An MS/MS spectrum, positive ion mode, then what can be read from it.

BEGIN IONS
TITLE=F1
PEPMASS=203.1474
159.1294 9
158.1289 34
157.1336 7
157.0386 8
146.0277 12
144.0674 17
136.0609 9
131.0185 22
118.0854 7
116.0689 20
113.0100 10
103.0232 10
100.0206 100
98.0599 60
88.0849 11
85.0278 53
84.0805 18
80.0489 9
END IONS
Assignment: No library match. No formula scored well. RT 48 s.

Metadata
Organism or sample type: Kyphosus hawaiiensis
MS platform: maXis
Preparation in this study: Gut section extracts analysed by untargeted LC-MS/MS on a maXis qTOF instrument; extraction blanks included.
Run details: material: gut (foregut or midgut); setting: wild-caught; treatment: wild diet
Dataset: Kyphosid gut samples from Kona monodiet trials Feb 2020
Tags: fish, seaweed, digestion, metabolomics
